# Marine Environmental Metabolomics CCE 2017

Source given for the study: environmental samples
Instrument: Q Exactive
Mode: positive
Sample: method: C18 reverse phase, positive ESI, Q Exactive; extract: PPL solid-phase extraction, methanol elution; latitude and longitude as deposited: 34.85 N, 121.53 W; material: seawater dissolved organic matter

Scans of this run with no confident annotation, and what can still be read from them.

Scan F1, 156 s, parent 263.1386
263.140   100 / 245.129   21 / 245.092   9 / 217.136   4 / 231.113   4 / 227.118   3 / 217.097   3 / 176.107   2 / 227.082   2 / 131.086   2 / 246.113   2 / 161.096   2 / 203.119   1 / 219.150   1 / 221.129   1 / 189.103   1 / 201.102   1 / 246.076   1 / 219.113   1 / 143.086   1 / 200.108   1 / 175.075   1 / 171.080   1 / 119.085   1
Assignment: Small ions: 143.086 C11H11+, 131.086 C10H11+.

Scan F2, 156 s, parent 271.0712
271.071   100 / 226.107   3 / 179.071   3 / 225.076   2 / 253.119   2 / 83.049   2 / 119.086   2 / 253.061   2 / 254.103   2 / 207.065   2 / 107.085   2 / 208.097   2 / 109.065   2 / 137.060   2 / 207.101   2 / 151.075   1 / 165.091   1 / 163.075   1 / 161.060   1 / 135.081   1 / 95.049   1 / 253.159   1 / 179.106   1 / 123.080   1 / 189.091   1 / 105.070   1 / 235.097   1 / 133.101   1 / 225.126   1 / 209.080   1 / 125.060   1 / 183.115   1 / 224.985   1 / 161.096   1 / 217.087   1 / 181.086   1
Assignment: Small ions: 135.081 C9H11O+, 125.060 C7H9O2+, 123.080 C8H11O+, 119.086 C9H11+, 109.065 C7H9O+, 107.085 C8H11+, 105.070 C8H9+, 95.049 C6H7O+, 83.049 C5H7O+.

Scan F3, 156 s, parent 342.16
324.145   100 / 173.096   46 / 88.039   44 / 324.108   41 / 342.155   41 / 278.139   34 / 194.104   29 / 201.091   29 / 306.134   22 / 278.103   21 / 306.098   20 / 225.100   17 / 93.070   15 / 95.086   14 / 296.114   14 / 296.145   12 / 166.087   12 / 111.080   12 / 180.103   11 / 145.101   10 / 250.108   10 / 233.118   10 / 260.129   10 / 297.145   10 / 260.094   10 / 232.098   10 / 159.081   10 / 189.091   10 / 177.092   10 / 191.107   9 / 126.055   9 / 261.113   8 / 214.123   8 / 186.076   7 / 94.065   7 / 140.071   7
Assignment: Reads as calcium adduct ion (CaC16H27N2O2Na+).

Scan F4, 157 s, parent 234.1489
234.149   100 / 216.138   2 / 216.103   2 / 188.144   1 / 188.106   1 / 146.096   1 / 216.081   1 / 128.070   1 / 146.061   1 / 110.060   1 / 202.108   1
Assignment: Small ions: 146.096 C10H12N+, 110.060 C6H8NO+.

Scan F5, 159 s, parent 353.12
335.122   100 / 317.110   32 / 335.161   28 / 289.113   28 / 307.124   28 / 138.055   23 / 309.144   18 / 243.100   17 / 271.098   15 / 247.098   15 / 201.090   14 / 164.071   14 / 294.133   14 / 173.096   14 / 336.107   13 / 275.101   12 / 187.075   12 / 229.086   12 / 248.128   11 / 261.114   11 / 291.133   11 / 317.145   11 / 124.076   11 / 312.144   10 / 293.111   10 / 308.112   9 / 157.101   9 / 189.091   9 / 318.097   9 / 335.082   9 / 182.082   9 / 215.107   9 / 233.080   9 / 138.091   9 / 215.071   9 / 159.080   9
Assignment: Reads as calcium adduct ion (CaC15H25N2O3S+).

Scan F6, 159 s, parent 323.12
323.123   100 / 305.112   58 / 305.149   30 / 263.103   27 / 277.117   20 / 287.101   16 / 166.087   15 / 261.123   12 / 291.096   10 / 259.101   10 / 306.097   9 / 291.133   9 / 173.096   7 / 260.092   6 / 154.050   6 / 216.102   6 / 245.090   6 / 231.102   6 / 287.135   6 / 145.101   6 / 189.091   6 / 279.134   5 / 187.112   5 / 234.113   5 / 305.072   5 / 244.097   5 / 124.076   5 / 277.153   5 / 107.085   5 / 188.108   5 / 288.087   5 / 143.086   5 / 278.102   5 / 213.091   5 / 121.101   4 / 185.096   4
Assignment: Small ions: 154.050 C7H8NO3+, 143.086 C11H11+, 124.076 C7H10NO+, 107.085 C8H11+.

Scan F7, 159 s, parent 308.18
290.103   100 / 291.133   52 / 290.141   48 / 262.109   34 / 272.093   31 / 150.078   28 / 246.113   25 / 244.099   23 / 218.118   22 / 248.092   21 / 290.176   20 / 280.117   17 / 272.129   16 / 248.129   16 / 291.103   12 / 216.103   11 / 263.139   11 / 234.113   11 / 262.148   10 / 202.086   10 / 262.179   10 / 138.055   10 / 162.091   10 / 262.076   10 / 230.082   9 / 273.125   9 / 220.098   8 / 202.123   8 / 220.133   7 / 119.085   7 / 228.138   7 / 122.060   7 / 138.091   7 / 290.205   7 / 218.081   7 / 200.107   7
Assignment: Small ions: 138.091 C8H12NO+, 122.060 C7H8NO+, 119.085 C9H11+.

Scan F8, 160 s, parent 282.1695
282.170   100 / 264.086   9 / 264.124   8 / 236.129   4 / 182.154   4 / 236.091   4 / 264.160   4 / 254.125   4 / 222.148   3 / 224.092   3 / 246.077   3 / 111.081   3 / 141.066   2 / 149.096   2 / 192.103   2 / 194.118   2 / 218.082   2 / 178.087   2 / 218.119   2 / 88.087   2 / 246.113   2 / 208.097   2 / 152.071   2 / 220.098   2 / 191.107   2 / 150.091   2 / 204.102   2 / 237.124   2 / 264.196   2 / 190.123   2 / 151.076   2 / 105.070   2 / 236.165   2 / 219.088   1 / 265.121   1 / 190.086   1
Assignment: Reads as calcium adduct ion (CaC9H28N3O4+).

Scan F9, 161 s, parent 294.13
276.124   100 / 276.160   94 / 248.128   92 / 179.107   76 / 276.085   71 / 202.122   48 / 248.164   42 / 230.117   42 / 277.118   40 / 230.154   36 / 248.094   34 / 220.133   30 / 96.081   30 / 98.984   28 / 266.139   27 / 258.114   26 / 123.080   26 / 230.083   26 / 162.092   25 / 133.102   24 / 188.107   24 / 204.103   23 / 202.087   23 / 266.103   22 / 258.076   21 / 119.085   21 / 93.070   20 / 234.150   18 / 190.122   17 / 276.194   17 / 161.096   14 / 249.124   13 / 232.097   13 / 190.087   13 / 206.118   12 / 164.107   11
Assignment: Small ions: 164.107 C10H14NO+, 123.080 C8H11O+, 119.085 C9H11+, 96.081 C6H10N+, 93.070 C7H9+.

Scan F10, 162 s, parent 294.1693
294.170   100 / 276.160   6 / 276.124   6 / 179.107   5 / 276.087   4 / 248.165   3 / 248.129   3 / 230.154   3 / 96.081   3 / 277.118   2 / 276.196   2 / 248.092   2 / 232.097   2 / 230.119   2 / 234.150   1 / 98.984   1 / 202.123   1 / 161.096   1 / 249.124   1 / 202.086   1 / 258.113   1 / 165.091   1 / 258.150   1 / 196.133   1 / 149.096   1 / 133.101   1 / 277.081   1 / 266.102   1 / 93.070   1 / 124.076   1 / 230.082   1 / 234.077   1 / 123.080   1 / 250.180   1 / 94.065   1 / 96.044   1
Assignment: Small ions: 124.076 C7H10NO+, 123.080 C8H11O+, 96.081 C6H10N+, 96.044 C5H6NO+, 94.065 C6H8N+, 93.070 C7H9+.

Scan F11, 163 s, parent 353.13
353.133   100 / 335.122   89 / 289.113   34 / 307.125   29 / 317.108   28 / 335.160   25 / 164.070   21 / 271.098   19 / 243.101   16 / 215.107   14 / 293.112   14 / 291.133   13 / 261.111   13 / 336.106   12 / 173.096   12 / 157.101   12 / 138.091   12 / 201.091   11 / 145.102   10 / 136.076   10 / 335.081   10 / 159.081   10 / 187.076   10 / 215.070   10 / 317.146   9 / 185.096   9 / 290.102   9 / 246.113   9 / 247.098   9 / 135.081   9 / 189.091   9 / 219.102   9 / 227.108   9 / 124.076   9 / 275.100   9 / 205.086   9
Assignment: Reads as calcium adduct ion (CaC16H26N2O2Cl+).

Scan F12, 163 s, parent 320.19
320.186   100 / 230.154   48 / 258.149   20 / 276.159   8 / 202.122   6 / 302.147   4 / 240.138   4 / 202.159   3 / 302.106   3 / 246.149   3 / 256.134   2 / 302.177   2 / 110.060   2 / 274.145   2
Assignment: Reads as calcium adduct ion (CaC17H30NO2+).

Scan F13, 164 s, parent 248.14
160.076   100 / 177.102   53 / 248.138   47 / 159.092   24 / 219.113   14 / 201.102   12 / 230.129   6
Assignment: Small ions: 159.092 C10H11N2+. Possible markers: 159.092 (tryptophan immonium).

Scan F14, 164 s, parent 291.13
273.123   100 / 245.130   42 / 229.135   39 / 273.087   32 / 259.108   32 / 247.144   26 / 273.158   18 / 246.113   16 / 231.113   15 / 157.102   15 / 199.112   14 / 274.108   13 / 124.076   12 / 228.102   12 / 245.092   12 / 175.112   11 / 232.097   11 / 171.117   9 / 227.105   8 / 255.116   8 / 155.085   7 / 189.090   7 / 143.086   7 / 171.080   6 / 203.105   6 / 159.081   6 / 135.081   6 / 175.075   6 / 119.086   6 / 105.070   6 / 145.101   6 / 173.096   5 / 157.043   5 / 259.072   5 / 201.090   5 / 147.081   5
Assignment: Small ions: 135.081 C9H11O+, 124.076 C7H10NO+, 119.086 C9H11+, 105.070 C8H9+.

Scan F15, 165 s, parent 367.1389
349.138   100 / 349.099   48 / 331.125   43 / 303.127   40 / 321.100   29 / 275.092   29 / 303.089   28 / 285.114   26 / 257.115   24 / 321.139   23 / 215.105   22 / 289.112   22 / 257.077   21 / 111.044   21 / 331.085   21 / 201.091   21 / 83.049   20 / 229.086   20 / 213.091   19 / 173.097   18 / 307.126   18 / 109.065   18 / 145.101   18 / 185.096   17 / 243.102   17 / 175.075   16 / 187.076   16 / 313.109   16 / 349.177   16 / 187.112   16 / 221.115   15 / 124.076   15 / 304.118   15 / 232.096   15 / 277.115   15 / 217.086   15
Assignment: Small ions: 124.076 C7H10NO+, 111.044 C6H7O2+, 109.065 C7H9O+, 83.049 C5H7O+.

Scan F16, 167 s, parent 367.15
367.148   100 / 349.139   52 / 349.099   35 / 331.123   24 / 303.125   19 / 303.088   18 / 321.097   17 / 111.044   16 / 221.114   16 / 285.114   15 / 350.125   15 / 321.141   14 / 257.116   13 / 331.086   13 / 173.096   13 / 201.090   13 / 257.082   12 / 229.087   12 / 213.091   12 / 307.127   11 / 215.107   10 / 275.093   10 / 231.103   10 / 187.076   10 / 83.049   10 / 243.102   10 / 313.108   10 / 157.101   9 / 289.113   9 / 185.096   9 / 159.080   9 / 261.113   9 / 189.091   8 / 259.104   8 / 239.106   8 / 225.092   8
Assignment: Small ions: 111.044 C6H7O2+, 83.049 C5H7O+.
